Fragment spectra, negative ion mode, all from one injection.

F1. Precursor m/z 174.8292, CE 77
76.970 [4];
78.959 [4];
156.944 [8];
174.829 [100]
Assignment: Likely inorganic or metal-containing ion. This scan alone may not settle the call. Confidence 0.78. RT = 454 s

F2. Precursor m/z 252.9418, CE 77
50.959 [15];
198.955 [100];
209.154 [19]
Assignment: Likely inorganic or metal-containing ion. This scan alone may not settle the call. Confidence 0.78. RT = 451 s

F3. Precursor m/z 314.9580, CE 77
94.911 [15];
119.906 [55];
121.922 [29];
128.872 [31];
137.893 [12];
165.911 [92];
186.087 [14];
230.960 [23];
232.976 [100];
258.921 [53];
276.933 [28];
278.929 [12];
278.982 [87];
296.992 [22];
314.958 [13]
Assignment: Likely inorganic or metal-containing ion. Confidence 0.80. RT = 454 s

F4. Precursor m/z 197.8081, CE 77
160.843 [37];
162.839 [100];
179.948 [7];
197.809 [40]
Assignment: Likely inorganic or metal-containing ion. This scan alone may not settle the call. Confidence 0.78. RT = 452 s

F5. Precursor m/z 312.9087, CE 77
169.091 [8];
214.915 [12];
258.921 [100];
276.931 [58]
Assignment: Probably not a sample metabolite as such: silver adduct ion, AgC8H4N3O2S-. Confidence 0.55. RT = 454 s

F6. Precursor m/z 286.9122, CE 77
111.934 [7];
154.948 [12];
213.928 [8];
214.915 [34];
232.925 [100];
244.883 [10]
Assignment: Likely inorganic or metal-containing ion. This scan alone may not settle the call. Confidence 0.78. RT = 452 s

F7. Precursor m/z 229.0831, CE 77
82.030 [14] C4H4NO- (C5H9NO4 lost);
85.041 [10] C3H5N2O- (C6H8O4 lost);
141.067 [100] C6H9N2O2- (C3H4O3 lost);
185.057 [58] C7H9N2O4- (C2H4O lost);
222.783 [9]
Assignment: [M-H]- of C9H14N2O5; probably CC(O)C(NC(=O)C1CCC(=O)N1)C(=O)O or a near isomer. Confidence 0.72. RT = 456 s.
Ranked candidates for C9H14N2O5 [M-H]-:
- CC(O)C(NC(=O)C1CCC(=O)N1)C(=O)O (0.72)
- something else (0.28)

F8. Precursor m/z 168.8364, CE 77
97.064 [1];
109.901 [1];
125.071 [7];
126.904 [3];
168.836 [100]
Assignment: Likely inorganic or metal-containing ion. This scan alone may not settle the call. Confidence 0.78. RT = 452 s

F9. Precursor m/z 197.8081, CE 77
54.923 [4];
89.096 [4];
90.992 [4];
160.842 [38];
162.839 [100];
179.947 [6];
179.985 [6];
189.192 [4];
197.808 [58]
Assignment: Likely inorganic or metal-containing ion. Confidence 0.65. RT = 448 s

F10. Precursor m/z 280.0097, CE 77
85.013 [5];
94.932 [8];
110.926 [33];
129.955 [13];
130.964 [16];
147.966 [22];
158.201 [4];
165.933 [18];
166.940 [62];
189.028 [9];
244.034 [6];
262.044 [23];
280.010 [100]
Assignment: Likely inorganic or metal-containing ion. Confidence 0.80. RT = 451 s

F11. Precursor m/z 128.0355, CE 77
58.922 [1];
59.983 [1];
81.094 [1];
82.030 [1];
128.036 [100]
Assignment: Composition C5H6NO3-; not identified further. RT = 451 s

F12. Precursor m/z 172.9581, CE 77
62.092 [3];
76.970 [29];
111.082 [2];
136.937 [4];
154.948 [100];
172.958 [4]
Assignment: Likely inorganic or metal-containing ion. This scan alone may not settle the call. Confidence 0.78. The spectrum may be mixed. RT = 453 s

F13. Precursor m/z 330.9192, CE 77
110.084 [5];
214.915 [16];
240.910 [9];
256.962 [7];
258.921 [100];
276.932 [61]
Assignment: Likely inorganic or metal-containing ion. Confidence 0.80. RT = 454 s

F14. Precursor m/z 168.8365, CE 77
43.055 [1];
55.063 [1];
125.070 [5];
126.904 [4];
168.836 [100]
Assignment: Likely inorganic or metal-containing ion. This scan alone may not settle the call. Confidence 0.78. RT = 455 s

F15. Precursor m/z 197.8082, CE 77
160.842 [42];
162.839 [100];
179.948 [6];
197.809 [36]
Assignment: Likely inorganic or metal-containing ion. This scan alone may not settle the call. Confidence 0.78. RT = 456 s

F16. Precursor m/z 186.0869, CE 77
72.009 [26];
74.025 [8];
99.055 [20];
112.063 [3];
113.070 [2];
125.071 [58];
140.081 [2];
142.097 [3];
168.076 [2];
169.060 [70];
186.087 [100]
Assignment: Neutral losses: NH3 to 169.060. RT = 450 s

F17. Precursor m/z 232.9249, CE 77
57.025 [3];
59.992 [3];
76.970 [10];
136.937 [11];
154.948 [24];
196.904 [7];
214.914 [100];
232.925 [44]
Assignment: Likely inorganic or metal-containing ion. Confidence 0.80. RT = 455 s

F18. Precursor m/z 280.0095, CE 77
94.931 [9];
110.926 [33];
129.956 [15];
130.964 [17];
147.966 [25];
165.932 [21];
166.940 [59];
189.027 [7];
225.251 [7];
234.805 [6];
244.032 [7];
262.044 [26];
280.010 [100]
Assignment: Likely inorganic or metal-containing ion. Confidence 0.80. RT = 448 s

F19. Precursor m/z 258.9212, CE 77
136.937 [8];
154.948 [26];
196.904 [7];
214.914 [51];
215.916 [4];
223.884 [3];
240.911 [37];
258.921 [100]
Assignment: Likely inorganic or metal-containing ion. Confidence 0.80. RT = 453 s

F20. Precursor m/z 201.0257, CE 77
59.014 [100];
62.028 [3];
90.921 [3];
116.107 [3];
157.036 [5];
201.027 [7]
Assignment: Tentative formulas, best first: C5H13O4S2- (58% of fragment height). RT = 455 s

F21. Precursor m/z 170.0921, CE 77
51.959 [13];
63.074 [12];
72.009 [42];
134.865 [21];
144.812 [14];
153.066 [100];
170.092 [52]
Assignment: Neutral losses: NH3 to 153.066. RT = 455 s

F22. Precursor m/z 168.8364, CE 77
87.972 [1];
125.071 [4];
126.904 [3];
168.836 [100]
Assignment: Likely inorganic or metal-containing ion. This scan alone may not settle the call. Confidence 0.78. RT = 449 s

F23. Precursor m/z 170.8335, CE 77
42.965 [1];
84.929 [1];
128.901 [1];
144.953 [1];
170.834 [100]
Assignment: Likely inorganic or metal-containing ion. Confidence 0.65. RT = 451 s

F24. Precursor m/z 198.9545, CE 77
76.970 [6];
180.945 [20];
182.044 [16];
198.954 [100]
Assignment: Likely inorganic or metal-containing ion. Confidence 0.80. RT = 454 s

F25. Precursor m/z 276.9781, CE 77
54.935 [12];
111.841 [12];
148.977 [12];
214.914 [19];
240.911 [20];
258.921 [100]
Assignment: Likely inorganic or metal-containing ion. Confidence 0.80. RT = 455 s

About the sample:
Sample origin: Escherichia coli
MS platform: Thermo Orbitrap Exploris 240
Time: 0 h
Material: bacterial cell pellet
Strain: clinical isolate
Dose: 4x MIC
Data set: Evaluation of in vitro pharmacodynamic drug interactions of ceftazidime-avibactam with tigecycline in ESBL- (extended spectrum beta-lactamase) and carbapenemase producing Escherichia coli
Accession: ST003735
